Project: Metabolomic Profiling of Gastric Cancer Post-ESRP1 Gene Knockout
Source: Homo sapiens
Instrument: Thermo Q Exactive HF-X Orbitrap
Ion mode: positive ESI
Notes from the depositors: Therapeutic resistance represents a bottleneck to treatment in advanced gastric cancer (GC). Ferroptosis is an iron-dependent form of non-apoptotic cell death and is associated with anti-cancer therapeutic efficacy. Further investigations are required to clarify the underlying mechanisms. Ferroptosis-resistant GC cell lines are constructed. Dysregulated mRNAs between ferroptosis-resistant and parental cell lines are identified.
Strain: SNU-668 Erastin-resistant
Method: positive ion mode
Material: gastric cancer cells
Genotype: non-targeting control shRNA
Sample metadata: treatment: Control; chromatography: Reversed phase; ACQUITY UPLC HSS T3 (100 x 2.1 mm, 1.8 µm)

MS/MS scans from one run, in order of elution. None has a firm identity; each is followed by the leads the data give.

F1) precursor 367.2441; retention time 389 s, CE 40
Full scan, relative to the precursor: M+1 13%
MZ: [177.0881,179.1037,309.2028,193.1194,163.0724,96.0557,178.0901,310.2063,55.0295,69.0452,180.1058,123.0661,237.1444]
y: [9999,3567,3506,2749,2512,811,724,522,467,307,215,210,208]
Candidate ion formulas, none certain: C17H31N6O3+, score 0.13. Fragments with one fitting formula: 96.0557 C4H6N3+.

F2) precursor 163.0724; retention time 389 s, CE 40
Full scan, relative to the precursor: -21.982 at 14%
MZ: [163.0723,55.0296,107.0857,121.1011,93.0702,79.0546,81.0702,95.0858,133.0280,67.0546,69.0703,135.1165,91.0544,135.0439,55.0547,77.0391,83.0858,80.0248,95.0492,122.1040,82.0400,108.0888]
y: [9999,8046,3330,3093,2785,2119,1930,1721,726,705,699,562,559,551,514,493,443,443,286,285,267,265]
Best ion formula, uncertain: C8H12NaO2+. This ion alone may not settle the call.
Fragment ions: 55.0547 C4H7+ (loss of C4H5NaO2); 67.0546 C5H7+ (loss of C3H5NaO2); 69.0703 C5H9+ (loss of C3H3NaO2); 77.0391 C6H5+ (loss of C2H7NaO2); 79.0546 C6H7+ (loss of C2H5NaO2); 81.0702 C6H9+ (loss of C2H3NaO2); 83.0858 C6H11+ (loss of C2HNaO2); 91.0544 C7H7+ (loss of CH5NaO2); 93.0702 C7H9+ (loss of CH3NaO2); 95.0858 C7H11+ (loss of CHNaO2); 163.0723 C8H12NaO2+ precursor

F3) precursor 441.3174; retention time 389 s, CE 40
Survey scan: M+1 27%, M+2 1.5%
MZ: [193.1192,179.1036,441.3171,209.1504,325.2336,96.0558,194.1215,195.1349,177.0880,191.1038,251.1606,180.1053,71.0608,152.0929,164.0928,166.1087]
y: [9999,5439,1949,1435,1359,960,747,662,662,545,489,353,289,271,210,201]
Candidate ion formulas, none certain: C21H41N6O4+, score 0.10. Fragments with one fitting formula: 96.0558 C4H6N3+.

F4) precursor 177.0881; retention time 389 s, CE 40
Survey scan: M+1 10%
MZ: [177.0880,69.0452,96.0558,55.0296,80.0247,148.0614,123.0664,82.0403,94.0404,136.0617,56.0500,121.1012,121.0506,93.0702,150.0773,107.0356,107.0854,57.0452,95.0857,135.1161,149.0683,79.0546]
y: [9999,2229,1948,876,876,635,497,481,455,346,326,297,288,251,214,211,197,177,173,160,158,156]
Best ion formula, uncertain: C9H14NaO2+. This ion alone may not settle the call.

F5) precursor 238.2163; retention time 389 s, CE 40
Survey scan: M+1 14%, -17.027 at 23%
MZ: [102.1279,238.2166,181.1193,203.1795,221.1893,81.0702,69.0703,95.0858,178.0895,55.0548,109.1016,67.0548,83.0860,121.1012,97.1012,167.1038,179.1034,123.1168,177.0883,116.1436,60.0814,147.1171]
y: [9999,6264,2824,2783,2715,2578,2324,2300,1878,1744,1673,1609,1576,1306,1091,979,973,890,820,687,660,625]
Best ion formula, uncertain: C15H28NO+.
Fragment ions: 55.0548 C4H7+ (loss of C11H21NO); 60.0814 C3H10N+ (loss of C12H18O); 67.0548 C5H7+ (loss of C10H21NO); 69.0703 C5H9+ (loss of C10H19NO); 81.0702 C6H9+ (loss of C9H19NO); 83.0860 C6H11+ (loss of C9H17NO); 95.0858 C7H11+ (loss of C8H17NO); 97.1012 C7H13+ (loss of C8H15NO); 102.1279 C6H16N+ (loss of C9H12O); 109.1016 C8H13+ (loss of C7H15NO); 116.1436 C7H18N+ (loss of C8H10O); 121.1012 C9H13+ (loss of C6H15NO); 123.1168 C9H15+ (loss of C6H13NO); 203.1795 C15H23+ (loss of H2O + NH3); 221.1893 C15H25O+ (loss of NH3); 238.2166 C15H28NO+ precursor

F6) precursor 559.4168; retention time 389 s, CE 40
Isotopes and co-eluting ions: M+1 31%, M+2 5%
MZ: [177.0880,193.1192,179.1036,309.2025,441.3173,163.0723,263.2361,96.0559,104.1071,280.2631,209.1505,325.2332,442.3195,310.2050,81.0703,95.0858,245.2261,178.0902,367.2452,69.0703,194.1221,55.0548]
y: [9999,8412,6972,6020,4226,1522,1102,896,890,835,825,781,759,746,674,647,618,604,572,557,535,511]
Candidate ion formulas, none certain: C27H55N6O6+, score 0.10. Fragments with one fitting formula: 104.1071 C5H14NO+, 96.0559 C4H6N3+, 95.0858 C7H11+, 81.0703 C6H9+, 69.0703 C5H9+, 55.0548 C4H7+.

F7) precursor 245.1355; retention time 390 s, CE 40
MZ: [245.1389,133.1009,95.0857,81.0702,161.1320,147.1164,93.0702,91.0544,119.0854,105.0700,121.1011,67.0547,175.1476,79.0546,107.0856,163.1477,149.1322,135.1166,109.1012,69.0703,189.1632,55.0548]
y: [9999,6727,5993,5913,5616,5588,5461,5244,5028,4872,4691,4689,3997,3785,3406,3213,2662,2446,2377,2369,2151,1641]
Candidate ion formulas, none certain: C16H21S+, score 0.90. Assuming C16H21S+: main product ions: 175.1476 C13H19+, 163.1477 C12H19+, 161.1320 C12H17+, 149.1322 C11H17+, 147.1164 C11H15+, 135.1166 C10H15+, 133.1009 C10H13+, 121.1011 C9H13+, 119.0854 C9H11+, 109.1012 C8H13+, 107.0856 C8H11+, 105.0700 C8H9+, 95.0857 C7H11+, 93.0702 C7H9+, 91.0544 C7H7+, 81.0702 C6H9+, 79.0546 C6H7+, 69.0703 C5H9+, 67.0547 C5H7+, 55.0548 C4H7+. The spectrum may be mixed.

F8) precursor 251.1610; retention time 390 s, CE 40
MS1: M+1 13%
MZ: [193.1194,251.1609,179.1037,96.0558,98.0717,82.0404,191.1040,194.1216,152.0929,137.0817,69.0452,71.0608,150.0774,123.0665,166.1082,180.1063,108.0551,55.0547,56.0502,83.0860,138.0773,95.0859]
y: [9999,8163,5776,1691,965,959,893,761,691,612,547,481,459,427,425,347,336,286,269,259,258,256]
Candidate ion formulas, none certain: C11H19N6O+, score 0.52. Top candidate: [M+H]+ of C11H18N6O. Assuming C11H19N6O+: assigned ions: 193.1194 C8H13N6+, 191.1040 C8H11N6+, 179.1037 C7H11N6+, 166.1082 C7H12N5+, 152.0929 C6H10N5+, 150.0774 C6H8N5+, 137.0817 C6H9N4+, 123.0665 C5H7N4+, 98.0717 C4H8N3+, 96.0558 C4H6N3+, 82.0404 C3H4N3+, 71.0608 C3H7N2+, 69.0452 C3H5N2+.

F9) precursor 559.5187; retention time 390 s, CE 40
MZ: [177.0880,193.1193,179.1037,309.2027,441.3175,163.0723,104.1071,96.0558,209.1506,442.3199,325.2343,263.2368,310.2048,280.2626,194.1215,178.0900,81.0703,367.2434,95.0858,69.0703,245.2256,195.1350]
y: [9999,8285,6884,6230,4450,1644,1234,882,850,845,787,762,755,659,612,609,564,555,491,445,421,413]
The ion is C36H67N2O2+. This ion alone may not settle the call. Some main peaks are unassigned, so the spectrum may be mixed. The spectrum may be mixed.

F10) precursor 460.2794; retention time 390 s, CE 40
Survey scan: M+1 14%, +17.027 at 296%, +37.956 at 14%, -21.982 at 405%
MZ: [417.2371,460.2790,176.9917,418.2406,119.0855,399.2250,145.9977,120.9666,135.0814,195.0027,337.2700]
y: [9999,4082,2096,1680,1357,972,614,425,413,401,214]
Tentatively the lipid LPE O-16:1 (C21H44NO6P, [M+Na]+).
Fragment ions: 119.0855 C9H11+; 135.0814 C9H11O+; 145.9977 C2H6NNaO3P+; 176.9917 C3H7NaO5P+; 195.0027 C3H9NaO6P+; 417.2371 C19H39NaO6P+ (loss of C2H5N); 460.2790 C21H44NNaO6P+ precursor

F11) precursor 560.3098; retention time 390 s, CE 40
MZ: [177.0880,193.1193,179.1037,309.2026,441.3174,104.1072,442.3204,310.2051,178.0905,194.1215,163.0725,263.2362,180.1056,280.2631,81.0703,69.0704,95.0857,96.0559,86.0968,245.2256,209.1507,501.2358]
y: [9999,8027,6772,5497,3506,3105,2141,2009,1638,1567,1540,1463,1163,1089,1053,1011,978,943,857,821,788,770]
The ion is C26H52KNO7P+. This ion alone may not settle the call. The spectrum may be mixed.

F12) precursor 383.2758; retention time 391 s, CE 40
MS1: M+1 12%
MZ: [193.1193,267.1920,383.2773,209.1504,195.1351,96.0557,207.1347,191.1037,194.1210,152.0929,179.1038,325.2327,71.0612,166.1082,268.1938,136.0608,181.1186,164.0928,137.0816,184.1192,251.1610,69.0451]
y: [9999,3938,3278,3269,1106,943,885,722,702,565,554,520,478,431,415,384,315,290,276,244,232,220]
Candidate ion formulas, none certain: C18H35N6O3+, score 0.12. Fragments with one fitting formula: 152.0929 C6H10N5+, 96.0557 C4H6N3+.

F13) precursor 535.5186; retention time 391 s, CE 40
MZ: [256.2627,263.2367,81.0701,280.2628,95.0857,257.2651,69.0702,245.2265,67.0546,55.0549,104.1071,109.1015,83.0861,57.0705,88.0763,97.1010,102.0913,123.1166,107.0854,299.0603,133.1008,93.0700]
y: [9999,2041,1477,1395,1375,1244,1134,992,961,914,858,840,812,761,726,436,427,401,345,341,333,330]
Fragments with one fitting formula: 109.1015 C8H13+, 104.1071 C5H14NO+, 95.0857 C7H11+, 88.0763 C4H10NO+, 83.0861 C6H11+, 81.0701 C6H9+, 69.0702 C5H9+, 67.0546 C5H7+, 57.0705 C4H9+. The spectrum may be mixed.

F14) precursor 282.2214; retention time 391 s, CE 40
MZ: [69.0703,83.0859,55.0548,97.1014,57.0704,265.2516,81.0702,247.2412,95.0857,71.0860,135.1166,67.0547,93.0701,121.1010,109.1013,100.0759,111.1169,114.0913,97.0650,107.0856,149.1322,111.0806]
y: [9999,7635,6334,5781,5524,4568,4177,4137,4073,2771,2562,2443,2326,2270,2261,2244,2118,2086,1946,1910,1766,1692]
Best ion formula, uncertain: C20H28N+. The spectrum may be mixed.
Fragment ions: 55.0548 C4H7+; 57.0704 C4H9+; 67.0547 C5H7+; 69.0703 C5H9+; 71.0860 C5H11+; 81.0702 C6H9+; 83.0859 C6H11+ (loss of C14H17N); 93.0701 C7H9+ (loss of C13H19N); 95.0857 C7H11+ (loss of C13H17N); 97.1014 C7H13+ (loss of C13H15N); 107.0856 C8H11+ (loss of C12H17N); 109.1013 C8H13+ (loss of C12H15N); 111.1169 C8H15+ (loss of C12H13N); 121.1010 C9H13+ (loss of C11H15N); 135.1166 C10H15+ (loss of C10H13N); 149.1322 C11H17+ (loss of C9H11N)

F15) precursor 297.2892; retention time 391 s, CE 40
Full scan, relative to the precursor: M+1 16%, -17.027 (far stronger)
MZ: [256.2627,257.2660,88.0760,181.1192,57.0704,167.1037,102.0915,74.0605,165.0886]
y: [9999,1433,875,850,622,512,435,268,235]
Best ion formula, uncertain: C18H37N2O+.
Fragment ions: 57.0704 C4H9+; 88.0760 C4H10NO+; 102.0915 C5H12NO+ (loss of C13H25N); 256.2627 C16H34NO+ (loss of C2H3N)
